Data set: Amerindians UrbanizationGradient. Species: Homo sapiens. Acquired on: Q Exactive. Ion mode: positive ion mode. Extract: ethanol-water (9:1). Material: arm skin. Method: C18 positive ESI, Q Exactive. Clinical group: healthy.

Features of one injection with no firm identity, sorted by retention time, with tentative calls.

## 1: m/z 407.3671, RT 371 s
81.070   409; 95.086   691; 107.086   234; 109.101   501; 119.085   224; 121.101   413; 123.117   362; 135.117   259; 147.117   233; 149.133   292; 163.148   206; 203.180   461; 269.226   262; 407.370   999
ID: Formula candidates: C30H47+, score 0.89. Under C30H47+: fragments: 269.226 C20H29+, 203.180 C15H23+, 163.148 C12H19+, 149.133 C11H17+, 147.117 C11H15+, 135.117 C10H15+, 123.117 C9H15+, 119.085 C9H11+, 109.101 C8H13+, 107.086 C8H11+, 95.086 C7H11+, 81.070 C6H9+.

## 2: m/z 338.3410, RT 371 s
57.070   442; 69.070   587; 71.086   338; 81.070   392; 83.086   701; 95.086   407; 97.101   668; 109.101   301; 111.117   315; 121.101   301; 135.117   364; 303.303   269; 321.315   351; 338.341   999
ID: Likely formula C22H43NO ([M+H]+, ion C22H44NO+). Likely class: Fatty Acyls.
Fragment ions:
- m/z 57.070 C4H9+
- m/z 69.070 C5H9+
- m/z 71.086 C5H11+
- m/z 81.070 C6H9+
- m/z 83.086 C6H11+
- m/z 95.086 C7H11+
- m/z 97.101 C7H13+
- m/z 109.101 C8H13+
- m/z 111.117 C8H15+
- m/z 135.117 C10H15+
- m/z 321.315 C22H41O+
- m/z 338.341 precursor

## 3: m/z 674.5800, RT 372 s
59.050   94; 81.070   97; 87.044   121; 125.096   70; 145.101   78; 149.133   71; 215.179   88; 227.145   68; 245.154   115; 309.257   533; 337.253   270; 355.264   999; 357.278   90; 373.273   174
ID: Fragments with one fitting formula: 149.133 C11H17+, 145.101 C11H13+, 87.044 C4H7O2+, 81.070 C6H9+, 59.050 C3H7O+.

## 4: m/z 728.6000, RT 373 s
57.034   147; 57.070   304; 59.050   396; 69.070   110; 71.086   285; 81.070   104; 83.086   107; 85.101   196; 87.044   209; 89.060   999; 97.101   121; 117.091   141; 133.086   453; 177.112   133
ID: Ion formula probably C42H82NO8+.
Fragment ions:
- m/z 57.034 C3H5O+
- m/z 57.070 C4H9+
- m/z 59.050 C3H7O+
- m/z 69.070 C5H9+
- m/z 71.086 C5H11+
- m/z 81.070 C6H9+
- m/z 83.086 C6H11+
- m/z 85.101 C6H13+
- m/z 87.044 C4H7O2+
- m/z 97.101 C7H13+
- m/z 117.091 C6H13O2+

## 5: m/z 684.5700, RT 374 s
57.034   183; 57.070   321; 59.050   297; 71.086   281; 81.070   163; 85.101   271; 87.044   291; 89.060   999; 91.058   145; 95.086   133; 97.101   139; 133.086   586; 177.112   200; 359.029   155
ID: Fragments with one fitting formula: 97.101 C7H13+, 95.086 C7H11+, 89.060 C4H9O2+, 87.044 C4H7O2+, 85.101 C6H13+, 81.070 C6H9+, 71.086 C5H11+, 59.050 C3H7O+, 57.070 C4H9+, 57.034 C3H5O+.

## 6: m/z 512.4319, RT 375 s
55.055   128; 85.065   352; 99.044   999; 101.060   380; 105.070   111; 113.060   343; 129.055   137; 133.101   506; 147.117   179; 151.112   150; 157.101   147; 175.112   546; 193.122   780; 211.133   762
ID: Likely formula C30H54O5 ([M+NH4]+, ion C30H58NO5+).
Fragment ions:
- m/z 55.055 C4H7+
- m/z 85.065 C5H9O+
- m/z 99.044 C5H7O2+
- m/z 101.060 C5H9O2+
- m/z 105.070 C8H9+
- m/z 113.060 C6H9O2+
- m/z 129.055 C6H9O3+
- m/z 147.117 C11H15+
- m/z 151.112 C10H15O+
- m/z 157.101 C12H13+
- m/z 175.112 C12H15O+
- m/z 193.122 C12H17O2+
- m/z 211.133 C12H19O3+

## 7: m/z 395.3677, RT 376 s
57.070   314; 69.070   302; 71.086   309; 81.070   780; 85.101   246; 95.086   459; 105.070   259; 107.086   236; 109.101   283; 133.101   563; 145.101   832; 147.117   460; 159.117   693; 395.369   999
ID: Likely formula C29H50O2 ([M+H-2H2O]+, ion C29H47+).
Fragment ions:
- m/z 57.070 C4H9+
- m/z 69.070 C5H9+
- m/z 71.086 C5H11+
- m/z 81.070 C6H9+
- m/z 85.101 C6H13+
- m/z 95.086 C7H11+
- m/z 105.070 C8H9+
- m/z 107.086 C8H11+
- m/z 109.101 C8H13+
- m/z 145.101 C11H13+
- m/z 147.117 C11H15+
- m/z 159.117 C12H15+
- m/z 395.369 precursor

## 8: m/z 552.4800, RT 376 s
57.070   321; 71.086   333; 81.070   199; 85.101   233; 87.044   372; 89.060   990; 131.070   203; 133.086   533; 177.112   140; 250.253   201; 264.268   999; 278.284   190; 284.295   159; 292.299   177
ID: Ion formula C30H66NO7+; adduct and structure open. Likely class: Organooxygen compounds. This scan alone may not settle the call.
Fragment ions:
- m/z 57.070 C4H9+
- m/z 71.086 C5H11+
- m/z 81.070 C6H9+
- m/z 85.101 C6H13+
- m/z 87.044 C4H7O2+
- m/z 131.070 C6H11O3+
- m/z 250.253 C17H32N+
- m/z 264.268 C18H34N+
- m/z 278.284 C19H36N+
- m/z 284.295 C18H38NO+
- m/z 292.299 C20H38N+

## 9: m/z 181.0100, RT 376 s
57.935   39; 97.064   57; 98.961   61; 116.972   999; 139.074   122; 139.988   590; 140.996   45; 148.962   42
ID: Reads as inorganic or metal-containing ion. This scan alone may not settle the call.

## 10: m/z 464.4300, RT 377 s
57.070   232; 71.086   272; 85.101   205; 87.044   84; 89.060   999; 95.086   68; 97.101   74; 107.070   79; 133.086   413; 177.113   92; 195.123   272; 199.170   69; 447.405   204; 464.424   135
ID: [M+NH4]+ of C26H54O5; a weak lead is 2-[2-[2-(2-octadecoxyethoxy)ethoxy]ethoxy]ethanol, CCCCCCCCCCCCCCCCCCOCCOCCOCCOCCO or something close to it. Likely class: Organooxygen compounds.
Possible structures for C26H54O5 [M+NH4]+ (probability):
- 66% 2-[2-[2-(2-octadecoxyethoxy)ethoxy]ethoxy]ethanol, CCCCCCCCCCCCCCCCCCOCCOCCOCCOCCO
- 34% other
Fragment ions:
- m/z 57.070 C4H9+
- m/z 71.086 C5H11+
- m/z 85.101 C6H13+
- m/z 87.044 C4H7O2+
- m/z 95.086 C7H11+
- m/z 97.101 C7H13+
- m/z 107.070 C4H11O3+
- m/z 195.123 C8H19O5+
- m/z 199.170 C12H23O2+
- m/z 447.405 C26H55O5+

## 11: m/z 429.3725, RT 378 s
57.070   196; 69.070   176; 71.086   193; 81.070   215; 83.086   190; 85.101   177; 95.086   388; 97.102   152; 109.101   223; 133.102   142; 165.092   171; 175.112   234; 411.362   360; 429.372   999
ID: [M+H]+ of C29H48O2; a weak lead is CCC(CCC(C)C1CCC2C3C(=O)C=C4CC(O)CCC4(C)C3CCC12C)C(C)C or something close to it. Likely class: Steroids and steroid derivatives.
Possible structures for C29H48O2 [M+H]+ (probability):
- 39% CCC(CCC(C)C1CCC2C3C(=O)C=C4CC(O)CCC4(C)C3CCC12C)C(C)C
- 8% Stigmastane-3,6-dione, CCC(CCC(C)C1CCC2C3CC(=O)C4CC(=O)CCC4(C)C3CCC12C)C(C)C
- 4% CCC(CCC(C)C1CCC2C3C(C=O)=C4CC(O)CCC4(C)C3CCC12C)C(C)C
- 3% CCC(CCC(C)C1CCC2C3C(=O)C(=O)C4CCCCC4(C)C3CCC12C)C(C)C
- 46% other
Fragment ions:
- m/z 57.070 C4H9+
- m/z 69.070 C5H9+
- m/z 71.086 C5H11+
- m/z 81.070 C6H9+
- m/z 83.086 C6H11+
- m/z 85.101 C6H13+
- m/z 95.086 C7H11+
- m/z 97.102 C7H13+
- m/z 109.101 C8H13+
- m/z 165.092 C10H13O2+
- m/z 175.112 C12H15O+
- m/z 411.362 C29H47O+
- m/z 429.372 precursor

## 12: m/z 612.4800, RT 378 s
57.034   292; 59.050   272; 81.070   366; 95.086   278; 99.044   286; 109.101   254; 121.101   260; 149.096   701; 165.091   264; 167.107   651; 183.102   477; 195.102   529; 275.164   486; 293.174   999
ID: Ion formula probably C35H66NO7+.
Fragment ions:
- m/z 57.034 C3H5O+
- m/z 59.050 C3H7O+
- m/z 81.070 C6H9+
- m/z 95.086 C7H11+
- m/z 99.044 C5H7O2+
- m/z 109.101 C8H13+
- m/z 149.096 C10H13O+
- m/z 165.091 C10H13O2+
- m/z 167.107 C10H15O2+
- m/z 183.102 C10H15O3+
- m/z 195.102 C11H15O3+
- m/z 275.164 C17H23O3+
- m/z 293.174 C17H25O4+

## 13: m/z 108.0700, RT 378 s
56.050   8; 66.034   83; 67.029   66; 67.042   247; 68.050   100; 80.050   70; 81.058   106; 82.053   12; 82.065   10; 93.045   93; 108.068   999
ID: Fragments with one fitting formula: 93.045 C5H5N2+, 80.050 C5H6N+, 68.050 C4H6N+, 67.029 C3H3N2+, 66.034 C4H4N+.

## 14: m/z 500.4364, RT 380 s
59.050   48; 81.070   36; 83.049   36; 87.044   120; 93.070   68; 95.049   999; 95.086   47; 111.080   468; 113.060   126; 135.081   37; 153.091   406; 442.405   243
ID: Fragments with one fitting formula: 95.049 C6H7O+, 93.070 C7H9+, 87.044 C4H7O2+.

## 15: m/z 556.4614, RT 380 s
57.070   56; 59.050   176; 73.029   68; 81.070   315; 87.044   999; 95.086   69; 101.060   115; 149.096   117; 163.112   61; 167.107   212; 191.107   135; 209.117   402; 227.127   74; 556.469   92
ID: Fragments with one fitting formula: 163.112 C11H15O+, 149.096 C10H13O+, 95.086 C7H11+, 87.044 C4H7O2+, 81.070 C6H9+, 73.029 C3H5O2+, 59.050 C3H7O+, 57.070 C4H9+.

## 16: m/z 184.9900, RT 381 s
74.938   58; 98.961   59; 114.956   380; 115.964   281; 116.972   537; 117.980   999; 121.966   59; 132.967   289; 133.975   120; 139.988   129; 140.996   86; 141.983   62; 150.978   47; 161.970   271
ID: Reads as inorganic or metal-containing ion.

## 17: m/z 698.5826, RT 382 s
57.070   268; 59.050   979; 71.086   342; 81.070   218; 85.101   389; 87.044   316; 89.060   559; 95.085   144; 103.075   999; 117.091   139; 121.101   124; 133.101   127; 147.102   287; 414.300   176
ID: Ion formula probably C37H80NO10+.
Possible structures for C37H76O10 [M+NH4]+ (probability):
- 38% CCCCCCCCCCCCCCCCCCOCCOCCOCCOCCOCCOCCOCCOCCOCCOC
- 62% other
Fragment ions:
- m/z 57.070 C4H9+
- m/z 59.050 C3H7O+
- m/z 71.086 C5H11+
- m/z 81.070 C6H9+
- m/z 85.101 C6H13+
- m/z 87.044 C4H7O2+
- m/z 95.085 C7H11+
- m/z 103.075 C5H11O2+
- m/z 117.091 C6H13O2+
- m/z 147.102 C7H15O3+

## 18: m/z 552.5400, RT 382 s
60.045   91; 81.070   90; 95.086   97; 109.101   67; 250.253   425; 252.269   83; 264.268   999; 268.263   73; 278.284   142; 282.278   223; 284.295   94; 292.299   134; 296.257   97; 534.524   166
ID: Fragments with one fitting formula: 109.101 C8H13+, 95.086 C7H11+, 81.070 C6H9+, 60.045 C2H6NO+.

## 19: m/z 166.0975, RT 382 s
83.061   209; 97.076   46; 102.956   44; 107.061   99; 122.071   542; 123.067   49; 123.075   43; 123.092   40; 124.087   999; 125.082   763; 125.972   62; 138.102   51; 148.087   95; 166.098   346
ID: Likely formula C8H11N3O ([M+H]+, ion C8H12N3O+).
Possible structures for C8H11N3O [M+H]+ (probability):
- 5% N-[(2-methylpyrimidin-4-yl)methyl]acetamide, CC(=O)NCc1ccnc(C)n1
- 5% CC(=O)Cc1cnc(C)nc1N (in silico)
- 3% Cc1ncc(CCC=O)c(N)n1 (in silico)
- 87% other
Fragment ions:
- m/z 83.061 C4H7N2+
- m/z 97.076 C5H9N2+
- m/z 107.061 C6H7N2+
- m/z 122.071 C6H8N3+
- m/z 124.087 C6H10N3+
- m/z 138.102 C7H12N3+
- m/z 148.087 C8H10N3+
- m/z 166.098 precursor

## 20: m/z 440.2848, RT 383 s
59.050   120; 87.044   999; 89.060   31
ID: Formula candidates: C20H42NO9+, score 0.87. The first would be C20H38O9 as [M+NH4]+. Under C20H42NO9+: assigned ions: 87.044 C4H7O2+, 59.050 C3H7O+.

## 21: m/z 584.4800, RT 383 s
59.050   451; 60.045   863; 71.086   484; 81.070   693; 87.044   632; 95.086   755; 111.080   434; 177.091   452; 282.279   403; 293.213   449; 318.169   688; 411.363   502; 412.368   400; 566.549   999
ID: Fragments with one fitting formula: 95.086 C7H11+, 87.044 C4H7O2+, 81.070 C6H9+, 71.086 C5H11+, 60.045 C2H6NO+, 59.050 C3H7O+.

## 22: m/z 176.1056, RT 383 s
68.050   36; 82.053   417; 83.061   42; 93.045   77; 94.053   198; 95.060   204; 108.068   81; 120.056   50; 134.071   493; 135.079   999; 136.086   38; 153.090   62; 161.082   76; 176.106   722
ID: Fragments with one fitting formula: 134.071 C7H8N3+.

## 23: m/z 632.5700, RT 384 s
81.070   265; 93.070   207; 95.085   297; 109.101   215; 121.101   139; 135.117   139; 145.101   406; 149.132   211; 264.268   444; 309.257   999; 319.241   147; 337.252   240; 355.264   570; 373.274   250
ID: Fragments with one fitting formula: 149.132 C11H17+, 145.101 C11H13+, 135.117 C10H15+, 109.101 C8H13+, 95.085 C7H11+, 93.070 C7H9+, 81.070 C6H9+.

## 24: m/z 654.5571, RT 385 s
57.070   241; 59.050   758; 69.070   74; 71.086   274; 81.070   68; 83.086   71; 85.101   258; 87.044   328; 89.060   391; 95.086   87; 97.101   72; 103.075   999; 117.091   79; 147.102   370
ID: Fragments with one fitting formula: 147.102 C7H15O3+, 103.075 C5H11O2+, 97.101 C7H13+, 95.086 C7H11+, 89.060 C4H9O2+, 87.044 C4H7O2+, 85.101 C6H13+, 83.086 C6H11+, 81.070 C6H9+, 71.086 C5H11+, 69.070 C5H9+, 59.050 C3H7O+, 57.070 C4H9+. Formula candidates: C39H77NO4P+, score 0.14.

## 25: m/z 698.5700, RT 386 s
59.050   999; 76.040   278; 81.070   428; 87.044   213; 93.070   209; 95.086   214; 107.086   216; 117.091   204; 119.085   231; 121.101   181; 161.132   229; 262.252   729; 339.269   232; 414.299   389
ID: Fragments with one fitting formula: 161.132 C12H17+, 119.085 C9H11+, 117.091 C6H13O2+, 107.086 C8H11+, 95.086 C7H11+, 93.070 C7H9+, 87.044 C4H7O2+, 81.070 C6H9+, 76.040 C2H6NO2+, 59.050 C3H7O+. Formula candidates: C44H76NO5+, score 0.42.

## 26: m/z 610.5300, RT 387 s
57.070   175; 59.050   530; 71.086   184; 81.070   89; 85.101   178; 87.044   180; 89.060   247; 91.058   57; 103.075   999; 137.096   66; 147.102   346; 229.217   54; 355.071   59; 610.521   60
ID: Fragments with one fitting formula: 147.102 C7H15O3+, 103.075 C5H11O2+, 89.060 C4H9O2+, 87.044 C4H7O2+, 85.101 C6H13+, 81.070 C6H9+, 71.086 C5H11+, 59.050 C3H7O+, 57.070 C4H9+.

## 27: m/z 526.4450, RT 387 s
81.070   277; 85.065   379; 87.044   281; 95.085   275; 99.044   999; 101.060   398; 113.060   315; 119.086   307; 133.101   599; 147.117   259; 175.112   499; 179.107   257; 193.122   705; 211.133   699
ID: Formula candidates: C31H60NO5+, score 0.73. Under C31H60NO5+: fragment formulas: 211.133 C12H19O3+, 193.122 C12H17O2+, 179.107 C11H15O2+, 175.112 C12H15O+, 147.117 C11H15+, 119.086 C9H11+, 113.060 C6H9O2+, 101.060 C5H9O2+, 99.044 C5H7O2+, 95.085 C7H11+, 87.044 C4H7O2+, 85.065 C5H9O+, 81.070 C6H9+.

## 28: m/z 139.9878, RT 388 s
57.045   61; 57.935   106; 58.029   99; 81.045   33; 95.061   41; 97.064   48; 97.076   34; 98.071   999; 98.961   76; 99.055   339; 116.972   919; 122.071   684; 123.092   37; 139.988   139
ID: Unassigned.

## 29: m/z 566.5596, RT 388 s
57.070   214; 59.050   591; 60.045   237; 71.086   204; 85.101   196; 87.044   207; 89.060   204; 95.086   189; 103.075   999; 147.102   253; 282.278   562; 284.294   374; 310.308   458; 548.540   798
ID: Fragments with one fitting formula: 95.086 C7H11+, 89.060 C4H9O2+, 87.044 C4H7O2+, 85.101 C6H13+, 71.086 C5H11+, 60.045 C2H6NO+, 59.050 C3H7O+, 57.070 C4H9+.
